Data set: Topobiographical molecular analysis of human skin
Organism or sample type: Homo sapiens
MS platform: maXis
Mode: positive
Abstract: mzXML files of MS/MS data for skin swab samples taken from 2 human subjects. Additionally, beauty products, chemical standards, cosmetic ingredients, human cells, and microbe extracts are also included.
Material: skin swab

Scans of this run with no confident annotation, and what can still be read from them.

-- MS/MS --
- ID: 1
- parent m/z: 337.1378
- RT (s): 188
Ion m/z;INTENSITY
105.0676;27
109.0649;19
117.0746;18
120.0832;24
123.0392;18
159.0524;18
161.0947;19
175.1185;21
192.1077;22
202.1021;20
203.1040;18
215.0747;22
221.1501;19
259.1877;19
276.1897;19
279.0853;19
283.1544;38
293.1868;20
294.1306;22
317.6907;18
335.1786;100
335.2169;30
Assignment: Tentative composition C19H22NaO4+. This ion alone may not settle the call.

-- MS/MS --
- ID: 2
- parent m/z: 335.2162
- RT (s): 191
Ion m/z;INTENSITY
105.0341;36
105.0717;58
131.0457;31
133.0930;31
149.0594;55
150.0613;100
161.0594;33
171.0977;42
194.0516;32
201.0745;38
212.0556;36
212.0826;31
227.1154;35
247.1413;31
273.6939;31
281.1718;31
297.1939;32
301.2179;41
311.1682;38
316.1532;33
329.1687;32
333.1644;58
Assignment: Tentative composition C18H32NaO4+. This ion alone may not settle the call.

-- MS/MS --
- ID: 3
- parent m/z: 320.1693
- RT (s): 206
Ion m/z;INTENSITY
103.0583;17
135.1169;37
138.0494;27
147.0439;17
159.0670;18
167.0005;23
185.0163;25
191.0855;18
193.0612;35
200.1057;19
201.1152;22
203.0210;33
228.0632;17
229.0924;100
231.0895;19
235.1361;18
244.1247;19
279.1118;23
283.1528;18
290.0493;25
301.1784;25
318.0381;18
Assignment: Tentative composition C15H22N5O3+. This spectrum alone may not be enough to confirm it.

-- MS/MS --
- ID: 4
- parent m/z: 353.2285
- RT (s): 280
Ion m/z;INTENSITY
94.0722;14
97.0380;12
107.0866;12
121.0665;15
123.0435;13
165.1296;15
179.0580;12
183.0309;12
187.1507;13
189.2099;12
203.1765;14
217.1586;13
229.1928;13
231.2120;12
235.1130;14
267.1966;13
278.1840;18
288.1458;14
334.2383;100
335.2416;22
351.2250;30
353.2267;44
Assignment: Tentative composition C18H34NaO5+. This ion alone may not settle the call.

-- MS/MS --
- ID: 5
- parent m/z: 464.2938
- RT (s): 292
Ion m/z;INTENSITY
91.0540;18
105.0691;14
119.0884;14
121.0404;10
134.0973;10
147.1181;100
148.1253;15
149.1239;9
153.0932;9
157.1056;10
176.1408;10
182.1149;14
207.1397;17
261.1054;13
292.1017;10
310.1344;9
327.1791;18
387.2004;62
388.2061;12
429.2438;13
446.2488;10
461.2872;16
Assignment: Tentative composition C28H38N3O3+.

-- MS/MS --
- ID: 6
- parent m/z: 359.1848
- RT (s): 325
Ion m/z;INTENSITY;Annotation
105.0333;36;C7H5O+
149.0595;100;C9H9O2+
150.0641;13;
163.0760;16;C10H11O2+
357.1123;3;
357.1972;3;
Assignment: Composition C21H27O5+; not identified further. This scan alone may not settle the call. Confidence 0.91.

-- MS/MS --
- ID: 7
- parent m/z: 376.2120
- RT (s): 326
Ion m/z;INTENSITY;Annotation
105.0342;19;C7H5O+
106.0366;6;
133.1021;6;C10H13+
141.0913;6;C8H13O2+
149.0596;100;C9H9O2+
150.0636;14;
151.0643;6;
151.1215;6;
155.1468;6;
171.1704;5;
201.1420;5;
225.2183;7;
268.1650;5;
277.2183;7;
298.1577;5;
301.1797;6;C19H25O3+ loss of C2H5NO2
329.2370;5;
336.2661;5;
337.1032;12;
340.1677;5;
343.2256;5;
374.2249;7;
Assignment: Tentative composition C21H30NO5+. This scan alone may not settle the call. Confidence 0.70.

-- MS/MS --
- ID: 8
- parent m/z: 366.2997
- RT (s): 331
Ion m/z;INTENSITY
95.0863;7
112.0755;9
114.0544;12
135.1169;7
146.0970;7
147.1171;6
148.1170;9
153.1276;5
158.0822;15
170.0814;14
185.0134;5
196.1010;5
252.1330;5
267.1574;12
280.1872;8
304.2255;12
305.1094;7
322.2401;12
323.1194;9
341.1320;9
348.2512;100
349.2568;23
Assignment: Tentative composition C22H40NO3+.

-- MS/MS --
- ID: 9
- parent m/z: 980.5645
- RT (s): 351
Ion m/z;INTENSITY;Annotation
105.0712;52;C8H9+
129.0697;72;C10H9+
143.0847;47;C11H11+
159.1138;43;
169.1001;47;C13H13+
191.0855;47;C15H11+
197.1335;45;C15H17+
207.1174;64;C16H15+
221.1328;68;C17H17+
249.1626;38;C19H21+
303.2066;51;C23H27+
321.2196;44;C23H29O+
363.2277;39;C25H31O2+
424.2542;49;C19H38NO9+
565.2754;45;
566.2964;44;
604.3142;63;
685.3240;43;C30H53O17+
745.3365;39;
805.3657;38;
903.4184;84;
904.4195;100;
Assignment: Tentative composition C51H82NO17+. This scan alone may not settle the call. Confidence 0.73.
Structure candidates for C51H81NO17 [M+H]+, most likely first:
  CCCCOC(=O)C1C(O)CC2(O)CC(O)CC(O)C(O)CCC(O)CC(O)CC(=O)OC(C)C(C)C(O)C(C)C=CC=CC=CC=CC=CC=CC=CC(OC3OC(C)C(O)C(N)C3O)CC1O2 (24%)
  CCCCOC(=O)C1C(O)CC2OC1CC(OC1OC(C)C(O)C(N)C1O)C=CC=CC=CC=CC=CC=CC=CC(C)C(O)C(C)C(C)OC(=O)CC(O)CC(O)CCC(O)C(O)CC(O)C2O (6%)
  none of these (70%)

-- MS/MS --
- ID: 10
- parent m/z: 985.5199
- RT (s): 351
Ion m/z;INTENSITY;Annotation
105.0689;45;C8H9+
117.0711;54;C9H9+
119.0873;58;
131.0853;59;C10H11+
145.0996;49;
147.1178;43;C11H15+
156.0871;55;
181.0983;41;
195.1194;45;C8H19O5+
205.1045;46;C9H17O5+
207.1149;53;
209.1335;62;C16H17+
223.1522;62;C10H23O5+
233.1333;44;C18H17+
363.2290;100;
505.2486;42;
565.2690;64;
625.2939;70;
626.3044;55;
686.3204;48;
865.3776;49;
982.4706;42;
Assignment: Tentative composition C51H78NaO17+. This ion alone may not settle the call. Confidence 0.72.

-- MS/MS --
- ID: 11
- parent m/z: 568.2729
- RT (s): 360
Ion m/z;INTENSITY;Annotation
105.0330;34;C7H5O+
106.0361;5;
149.0598;100;C9H9O2+
150.0626;10;
151.0677;2;
176.1170;2;
193.0857;54;C11H13O3+
194.0929;3;
195.0943;2;
249.0108;2;
337.1016;3;
341.1022;68;C12H21O11+
342.1040;11;
365.1300;3;
385.1245;5;
386.1266;3;
469.3130;2;
551.1954;3;
565.3495;2;
Assignment: Tentative composition C28H42NO11+. Confidence 0.56.

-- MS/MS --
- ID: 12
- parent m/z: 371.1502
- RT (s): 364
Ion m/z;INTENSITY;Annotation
104.9962;4;
105.0329;100;C7H5O+
106.0368;8;
145.0643;4;
149.1311;4;
151.9855;3;
163.0751;60;C10H11O2+
164.0744;6;
177.8336;3;
182.0128;3;
208.9686;3;
211.1357;3;
254.0138;4;
262.0120;3;
294.0314;3;
295.0471;6;
296.0517;5;
309.0993;6;
310.0918;9;
311.0907;7;C18H15O5+ loss of C3H8O
313.1140;4;
369.1118;6;
Assignment: Tentative composition C21H23O6+. This scan alone may not settle the call. Confidence 0.83.

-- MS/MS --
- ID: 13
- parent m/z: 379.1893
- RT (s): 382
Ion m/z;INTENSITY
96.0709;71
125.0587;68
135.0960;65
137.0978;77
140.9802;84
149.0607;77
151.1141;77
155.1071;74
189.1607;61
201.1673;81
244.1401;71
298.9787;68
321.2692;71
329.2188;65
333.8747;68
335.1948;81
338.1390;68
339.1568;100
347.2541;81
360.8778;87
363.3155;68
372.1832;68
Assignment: Tentative composition C22H28NaO4+. This ion alone may not settle the call.

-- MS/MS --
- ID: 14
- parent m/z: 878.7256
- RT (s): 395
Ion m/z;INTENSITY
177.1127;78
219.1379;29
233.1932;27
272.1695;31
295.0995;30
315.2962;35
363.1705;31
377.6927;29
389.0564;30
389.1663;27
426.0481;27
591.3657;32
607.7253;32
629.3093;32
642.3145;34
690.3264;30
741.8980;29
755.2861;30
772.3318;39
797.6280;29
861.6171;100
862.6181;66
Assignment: Tentative composition C56H96NO6+.

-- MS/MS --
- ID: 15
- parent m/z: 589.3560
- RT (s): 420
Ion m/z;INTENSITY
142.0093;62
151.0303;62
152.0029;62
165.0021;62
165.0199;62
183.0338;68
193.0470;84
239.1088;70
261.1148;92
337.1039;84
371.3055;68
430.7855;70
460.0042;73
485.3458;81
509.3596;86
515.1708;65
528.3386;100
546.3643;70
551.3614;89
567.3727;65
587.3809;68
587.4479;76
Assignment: Tentative composition C27H57O11S+. This ion alone may not settle the call.

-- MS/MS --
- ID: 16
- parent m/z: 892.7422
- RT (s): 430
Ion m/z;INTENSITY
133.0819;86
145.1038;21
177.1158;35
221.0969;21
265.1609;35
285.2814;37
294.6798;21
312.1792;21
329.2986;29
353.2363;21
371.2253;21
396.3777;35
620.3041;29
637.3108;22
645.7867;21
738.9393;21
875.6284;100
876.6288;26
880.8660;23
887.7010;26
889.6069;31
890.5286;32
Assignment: Tentative composition C57H98NO6+.

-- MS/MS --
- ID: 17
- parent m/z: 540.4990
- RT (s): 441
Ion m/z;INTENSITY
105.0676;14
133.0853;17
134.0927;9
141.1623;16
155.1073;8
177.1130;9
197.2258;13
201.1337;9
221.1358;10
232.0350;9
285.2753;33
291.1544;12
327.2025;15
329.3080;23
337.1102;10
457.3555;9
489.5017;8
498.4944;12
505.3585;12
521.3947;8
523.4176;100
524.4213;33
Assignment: Tentative composition C33H66NO4+.

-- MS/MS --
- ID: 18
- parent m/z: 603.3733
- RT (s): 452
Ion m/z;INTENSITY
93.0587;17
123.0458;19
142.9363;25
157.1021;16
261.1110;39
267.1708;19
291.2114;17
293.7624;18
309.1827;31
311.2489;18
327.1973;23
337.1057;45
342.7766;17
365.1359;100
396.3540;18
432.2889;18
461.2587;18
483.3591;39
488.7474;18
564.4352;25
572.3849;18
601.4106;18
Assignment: Tentative composition C28H59O11S+. This ion alone may not settle the call.

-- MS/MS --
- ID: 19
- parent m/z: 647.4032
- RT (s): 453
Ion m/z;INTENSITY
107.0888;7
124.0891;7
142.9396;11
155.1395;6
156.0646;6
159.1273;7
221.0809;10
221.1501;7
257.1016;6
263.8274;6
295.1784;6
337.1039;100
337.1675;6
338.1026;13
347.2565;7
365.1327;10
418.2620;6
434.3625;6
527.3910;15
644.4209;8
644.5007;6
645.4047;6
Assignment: Tentative composition C30H63O12S+. This ion alone may not settle the call.

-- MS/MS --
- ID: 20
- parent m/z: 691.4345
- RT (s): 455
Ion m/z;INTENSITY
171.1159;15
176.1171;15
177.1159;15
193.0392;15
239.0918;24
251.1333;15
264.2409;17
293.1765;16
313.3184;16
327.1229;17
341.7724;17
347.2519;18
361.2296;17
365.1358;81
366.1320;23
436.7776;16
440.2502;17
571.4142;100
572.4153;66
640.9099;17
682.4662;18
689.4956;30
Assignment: Tentative composition C34H68KO11+. This ion alone may not settle the call.

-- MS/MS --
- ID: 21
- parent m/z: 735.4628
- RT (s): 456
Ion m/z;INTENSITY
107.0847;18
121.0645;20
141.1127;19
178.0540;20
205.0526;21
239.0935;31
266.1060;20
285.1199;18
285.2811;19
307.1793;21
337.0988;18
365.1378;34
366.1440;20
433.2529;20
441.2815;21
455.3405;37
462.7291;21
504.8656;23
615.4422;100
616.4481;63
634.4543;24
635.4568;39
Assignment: Tentative composition C36H72KO12+. This ion alone may not settle the call.

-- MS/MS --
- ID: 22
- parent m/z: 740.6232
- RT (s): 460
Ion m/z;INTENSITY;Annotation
107.0827;8;
115.1166;7;
131.0806;7;
147.1155;8;C11H15+
152.1255;7;
173.1533;7;C10H21O2+
183.1145;7;C14H15+
211.1678;7;C13H23O2+
225.1123;8;C12H17O4+
245.1263;8;
309.2780;100;C20H37O2+
310.2801;17;
311.2891;8;C20H39O2+
337.1014;7;
365.1402;7;
448.5496;8;
461.6690;7;
707.3362;7;
723.5248;19;
724.5197;16;
725.5345;8;
738.4615;7;
Assignment: Tentative composition C47H82NO5+.
